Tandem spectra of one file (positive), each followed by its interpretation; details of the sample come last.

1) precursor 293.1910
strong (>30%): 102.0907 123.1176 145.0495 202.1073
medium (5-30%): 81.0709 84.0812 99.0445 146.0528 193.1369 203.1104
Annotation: Fragments with one fitting formula: 84.0812 C5H10N+. RT = 140 s

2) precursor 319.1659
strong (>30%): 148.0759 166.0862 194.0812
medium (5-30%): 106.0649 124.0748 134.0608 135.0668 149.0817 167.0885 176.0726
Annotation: Likely formula C17H22N2O4 ([M+H]+, ion C17H23N2O4+). RT = 168 s.
Fragment ions: 194.0812 = C10H12NO3+ (loss of C7H11NO); 166.0862 = C9H12NO2+ (loss of C8H11NO2); 148.0759 = C9H10NO+ (loss of C8H13NO3); 134.0608 = C8H8NO+ (loss of C9H15NO3); 124.0748 = C7H10NO+ (loss of C10H13NO3); 106.0649 = C7H8N+

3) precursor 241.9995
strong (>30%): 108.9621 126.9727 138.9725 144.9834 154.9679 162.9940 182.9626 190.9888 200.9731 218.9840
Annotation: Likely inorganic or metal-containing ion. RT = 12 s

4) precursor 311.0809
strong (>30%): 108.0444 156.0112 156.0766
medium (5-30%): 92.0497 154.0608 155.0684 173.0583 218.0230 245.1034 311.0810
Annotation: Likely Sulfadimethoxine, COc1cc(NS(=O)(=O)c2ccc(N)cc2)nc(OC)n1 (C12H14N4O4S, [M+H]+). Class: Benzene and substituted derivatives. RT = 173 s.
Structure candidates for C12H14N4O4S [M+H]+, most likely first: Sulfadimethoxine, COc1cc(NS(=O)(=O)c2ccc(N)cc2)nc(OC)n1 0.79; sulphamoprine, COc1cc(OC)nc(NS(=O)(=O)c2ccc(N)cc2)n1 0.09; Sulfadoxine, COc1ncnc(NS(=O)(=O)c2ccc(N)cc2)c1OC 0.05; not listed 0.07
Fragment ions: 311.0810 = precursor; 245.1034 = C12H13N4O2+ (loss of H2O2S); 218.0230 = C6H8N3O4S+ (loss of C6H7N); 156.0766 = C6H10N3O2+ (loss of C6H5NO2S); 156.0112 = C6H6NO2S+ (loss of C6H9N3O2); 154.0608 = C6H8N3O2+ (loss of C6H7NO2S); 108.0444 = C6H6NO+; 92.0497 = C6H6N+

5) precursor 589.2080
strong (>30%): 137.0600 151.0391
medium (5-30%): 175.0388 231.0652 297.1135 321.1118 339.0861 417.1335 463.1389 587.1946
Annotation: Ranked ion formulas (unconfirmed): C34H29N4O6+ (88% of fragment height). Fragments with one fitting formula: 137.0600 C8H9O2+. RT = 192 s

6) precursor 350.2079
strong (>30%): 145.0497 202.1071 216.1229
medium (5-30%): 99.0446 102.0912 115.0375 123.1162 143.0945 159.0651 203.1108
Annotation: Ranked ion formulas (unconfirmed): C18H28N3O4+ (71% of fragment height). Fragments with one fitting formula: 159.0651 C7H11O4+, 145.0497 C6H9O4+, 102.0912 C5H12NO+. RT = 152 s

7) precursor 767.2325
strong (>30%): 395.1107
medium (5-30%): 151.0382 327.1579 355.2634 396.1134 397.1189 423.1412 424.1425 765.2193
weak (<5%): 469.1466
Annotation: Best ion formula, uncertain: C40H40NaO14+. RT = 186 s.
Fragment ions: 423.1412 = C22H24NaO7+; 395.1107 = C20H20NaO7+; 327.1579 = C20H23O4+; 151.0382 = C8H7O3+

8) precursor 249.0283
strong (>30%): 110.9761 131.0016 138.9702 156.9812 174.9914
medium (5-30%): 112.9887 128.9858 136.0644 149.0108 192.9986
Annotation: Probably not a sample metabolite as such: calcium adduct ion, CaC7H13O7+. RT = 21 s

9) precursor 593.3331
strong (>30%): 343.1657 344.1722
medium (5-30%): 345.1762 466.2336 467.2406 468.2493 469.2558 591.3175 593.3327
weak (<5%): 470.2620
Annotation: Likely formula C33H44N4O6 ([M+H]+, ion C33H45N4O6+). Class: Tetrapyrroles and derivatives. RT = 172 s.
Structure candidates for C33H44N4O6 [M+H]+, most likely first: CCC1=C(C)C(=O)NC1CC1=NC(=Cc2[nH]c(CC3NC(=O)C(CC)C3C)c(C)c2CCC(=O)O)C(CCC(=O)O)=C1C (in silico) 0.12; CCC=C(C)C(Cc1[nH]c(C=C2N=C(CC3NC(=O)C(C)=C3CC)C(C)=C2CCC(=O)O)c(CCC(=O)O)c1C)NC=O 0.04; not listed 0.84
Fragment ions: 593.3327 = precursor; 468.2493 = C26H34N3O5+ (loss of C7H11NO); 466.2336 = C26H32N3O5+ (loss of C7H13NO); 344.1722 = C19H24N2O4+•; 343.1657 = C19H23N2O4+

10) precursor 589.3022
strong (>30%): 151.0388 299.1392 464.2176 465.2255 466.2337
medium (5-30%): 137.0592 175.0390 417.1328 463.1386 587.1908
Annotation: Likely formula C33H40N4O6 ([M+H]+, ion C33H41N4O6+). Class: Tetrapyrroles and derivatives. RT = 189 s.
Structure candidates for C33H40N4O6 [M+H]+, most likely first: C=CC1=C(C)C(CC2=NC(=Cc3[nH]c(CC4NC(=O)C(C)=C4CC)c(C)c3CCC(=O)O)C(CCC(=O)O)=C2C)NC1=O 0.40; CCC1=C(C)C(C=c2[nH]c(=Cc3[nH]c(CC4NC(=O)C(C)=C4CC)c(C)c3CCC(=O)O)c(CCC(=O)O)c2C)=NC1=O 0.04; not listed 0.56
Fragment ions: 466.2337 = C26H32N3O5+ (loss of C7H9NO); 464.2176 = C26H30N3O5+ (loss of C7H11NO); 417.1328 = C25H21O6+ (loss of C8H20N4); 299.1392 = C17H19N2O3+; 175.0390 = C10H7O3+; 151.0388 = C8H7O3+; 137.0592 = C8H9O2+

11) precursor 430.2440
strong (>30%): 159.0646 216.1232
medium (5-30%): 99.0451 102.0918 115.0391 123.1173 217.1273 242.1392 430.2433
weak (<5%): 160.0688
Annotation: Likely COC(=O)CCC(=O)OCCN1C(C)(C)CC(OC(=O)CCC(=O)OC)CC1(C)C (C21H35NO8, [M+H]+). Class: Carboxylic acids and derivatives. RT = 160 s.
Structure candidates for C21H35NO8 [M+H]+, most likely first: COC(=O)CCC(=O)OCCN1C(C)(C)CC(OC(=O)CCC(=O)OC)CC1(C)C 0.78; not listed 0.22
Fragment ions: 430.2433 = precursor; 242.1392 = C12H20NO4+ (loss of C9H16O4); 216.1232 = C10H18NO4+; 159.0646 = C7H11O4+; 123.1173 = C9H15+; 115.0391 = C5H7O3+; 102.0918 = C5H12NO+

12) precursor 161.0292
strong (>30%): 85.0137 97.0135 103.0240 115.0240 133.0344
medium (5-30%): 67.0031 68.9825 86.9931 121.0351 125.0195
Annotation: Precursor loses CO to 133.0344, CH2O2 to 115.0240, CH2O2 + H2O to 97.0135. RT = 14 s

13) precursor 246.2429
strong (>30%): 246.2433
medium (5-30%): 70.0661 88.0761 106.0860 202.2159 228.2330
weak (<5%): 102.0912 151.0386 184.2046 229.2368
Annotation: Composition C14H32NO2+; not identified further. Class: Fatty Acyls. This scan alone may not settle the call. RT = 187 s.
Fragment ions: 246.2433 = precursor; 228.2330 = C14H30NO+ (loss of H2O); 202.2159 = C12H28NO+ (loss of C2H4O)

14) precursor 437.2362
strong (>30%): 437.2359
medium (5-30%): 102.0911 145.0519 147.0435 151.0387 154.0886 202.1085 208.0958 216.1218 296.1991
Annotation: Composition C18H38NaO10+; not identified further. Another ion of the same compound would help confirm this. RT = 150 s

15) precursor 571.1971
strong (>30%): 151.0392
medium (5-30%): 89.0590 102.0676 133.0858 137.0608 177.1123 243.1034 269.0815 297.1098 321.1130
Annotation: Fragments with one fitting formula: 133.0858 C6H13O3+. Possible markers: 133.0858 (polyethylene glycol unit). RT = 193 s

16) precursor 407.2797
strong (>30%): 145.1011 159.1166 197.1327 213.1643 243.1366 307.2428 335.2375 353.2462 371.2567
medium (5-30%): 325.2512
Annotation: Likely 3-alpha-7-beta-12-keto, CC(CCC(=O)O)C1CCC2C3C(O)CC4CC(O)CCC4(C)C3CC(=O)C12C (C24H38O5, [M+H]+). RT = 183 s

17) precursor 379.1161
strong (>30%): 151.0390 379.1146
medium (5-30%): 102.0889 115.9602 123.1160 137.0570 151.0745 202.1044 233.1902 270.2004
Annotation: Likely formula C20H20O6 ([M+Na]+, ion C20H20NaO6+). This scan alone may not settle the call. RT = 182 s.
Structure candidates for C20H20O6 [M+Na]+, most likely first: Conidendrin, COc1cc(C2c3cc(O)c(OC)cc3CC3C(=O)OCC32)ccc1O 0.26; not listed 0.74
Fragment ions: 379.1146 = precursor; 151.0745 = C9H11O2+; 151.0390 = C8H7O3+; 137.0570 = C6H10NaO2+; 123.1160 = C9H15+

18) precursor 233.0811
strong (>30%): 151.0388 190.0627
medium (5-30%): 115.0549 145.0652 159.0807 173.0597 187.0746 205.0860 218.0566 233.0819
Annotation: Likely formula C13H12O4 ([M+H]+, ion C13H13O4+). RT = 162 s.
Structure candidates for C13H12O4 [M+H]+, most likely first: 6-hydroxy-7-methoxy-2,3-dimethylnaphthalene-1,4-dione, COc1cc2c(cc1O)C(=O)C(C)=C(C)C2=O 0.29; 5-hydroxy-7-methoxy-2,3-dimethylnaphthalene-1,4-dione, COc1cc(O)c2c(c1)C(=O)C(C)=C(C)C2=O 0.09; CCC1=CC(=O)c2cc(OC)c(O)cc2C1=O (in silico) 0.04; COc1ccc2c(c1O)C(=O)C(C)=C(C)C2=O (in silico) 0.03; not listed 0.55
Fragment ions: 233.0819 = precursor; 205.0860 = C12H13O3+ (loss of CO); 190.0627 = C11H10O3+•; 187.0746 = C12H11O2+ (loss of CH2O2); 173.0597 = C11H9O2+ (loss of C2H4O2); 159.0807 = C11H11O+ (loss of C2H2O3); 151.0388 = C8H7O3+ (loss of C5H6O); 145.0652 = C10H9O+ (loss of C3H4O3); 115.0549 = C9H7+ (loss of C4H6O4)

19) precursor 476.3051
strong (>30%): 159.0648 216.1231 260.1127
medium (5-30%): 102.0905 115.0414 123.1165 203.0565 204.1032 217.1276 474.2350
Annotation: Best ion formula, uncertain: C20H46NO11+. This scan alone may not settle the call. RT = 152 s.
Fragment ions: 260.1127 = C11H18NO6+; 216.1231 = C10H18NO4+; 159.0648 = C7H11O4+; 123.1165 = C9H15+

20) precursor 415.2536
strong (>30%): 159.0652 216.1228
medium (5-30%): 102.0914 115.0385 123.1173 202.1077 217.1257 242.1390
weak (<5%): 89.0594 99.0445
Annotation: Composition C18H39O10+; not identified further. Much of the strong signal is not assigned to this ion. RT = 149 s

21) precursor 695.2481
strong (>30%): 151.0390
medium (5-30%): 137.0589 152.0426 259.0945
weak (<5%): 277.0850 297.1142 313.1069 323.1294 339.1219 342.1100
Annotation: Composition C40H39O11+; not identified further. This scan alone may not settle the call. RT = 194 s.
Fragment ions: 151.0390 = C8H7O3+; 137.0589 = C8H9O2+

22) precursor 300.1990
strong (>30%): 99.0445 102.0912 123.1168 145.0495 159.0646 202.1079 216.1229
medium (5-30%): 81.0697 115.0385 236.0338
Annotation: Probably not a sample metabolite as such: magnesium adduct ion, MgC12H31NO4Na+. RT = 148 s

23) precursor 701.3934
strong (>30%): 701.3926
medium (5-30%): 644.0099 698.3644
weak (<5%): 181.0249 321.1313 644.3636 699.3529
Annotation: Composition C30H62NaO16+; not identified further. Another ion of the same compound would help confirm this. RT = 160 s

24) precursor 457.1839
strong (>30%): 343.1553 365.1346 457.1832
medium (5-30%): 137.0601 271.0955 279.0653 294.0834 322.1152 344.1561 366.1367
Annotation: Best ion formula, uncertain: C23H30NaO8+. This scan alone may not settle the call. RT = 167 s

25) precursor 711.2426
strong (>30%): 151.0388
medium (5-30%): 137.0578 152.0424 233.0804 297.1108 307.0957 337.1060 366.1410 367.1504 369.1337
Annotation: Best ion formula, uncertain: C40H39O12+. This scan alone may not settle the call. RT = 194 s.
Fragment ions: 369.1337 = C21H21O6+; 337.1060 = C20H17O5+; 307.0957 = C19H15O4+; 233.0804 = C13H13O4+; 151.0388 = C8H7O3+

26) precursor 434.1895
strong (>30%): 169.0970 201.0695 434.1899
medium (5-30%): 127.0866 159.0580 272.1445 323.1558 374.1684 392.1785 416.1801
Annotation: Likely formula C17H31N5O4S2 ([M+H]+, ion C17H32N5O4S2+). Class: Carboxylic acids and derivatives. RT = 30 s.
Fragment ions: 434.1899 = precursor; 392.1785 = C15H30N5O3S2+ (loss of C2H2O); 374.1684 = C15H28N5O2S2+ (loss of C2H4O2); 323.1558 = C12H27N4O2S2+ (loss of C5H5NO2); 169.0970 = C8H13N2O2+; 159.0580 = C6H11N2OS+; 127.0866 = C6H11N2O+

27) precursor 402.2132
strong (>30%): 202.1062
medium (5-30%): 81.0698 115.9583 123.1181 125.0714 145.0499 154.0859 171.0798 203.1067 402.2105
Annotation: Fragments with one fitting formula: 154.0859 C8H12NO2+, 145.0499 C6H9O4+, 125.0714 C6H9N2O+, 81.0698 C6H9+. RT = 135 s

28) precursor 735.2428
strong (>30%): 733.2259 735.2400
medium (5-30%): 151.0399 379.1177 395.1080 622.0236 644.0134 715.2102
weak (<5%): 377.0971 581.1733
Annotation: Best ion formula, uncertain: C40H40NaO12+. This scan alone may not settle the call. RT = 196 s

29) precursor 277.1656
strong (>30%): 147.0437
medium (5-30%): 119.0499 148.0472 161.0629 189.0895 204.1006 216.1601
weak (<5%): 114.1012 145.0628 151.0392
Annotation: Likely Coumaroyl agmatine, NC(N)=NCCCCNC(=O)C=Cc1ccc(O)cc1 (C14H20N4O2, [M+H]+). Class: Cinnamic acids and derivatives. This scan alone may not settle the call. RT = 140 s.
Structure candidates for C14H20N4O2 [M+H]+, most likely first: Coumaroyl agmatine, NC(N)=NCCCCNC(=O)C=Cc1ccc(O)cc1 0.72; not listed 0.28
Fragment ions: 147.0437 = C9H7O2+ coumaroyl acylium; 119.0499 = C8H7O+ (loss of C6H14N4O)

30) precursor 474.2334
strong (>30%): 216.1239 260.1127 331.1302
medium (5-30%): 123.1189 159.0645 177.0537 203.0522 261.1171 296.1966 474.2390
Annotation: Not annotated. RT = 153 s
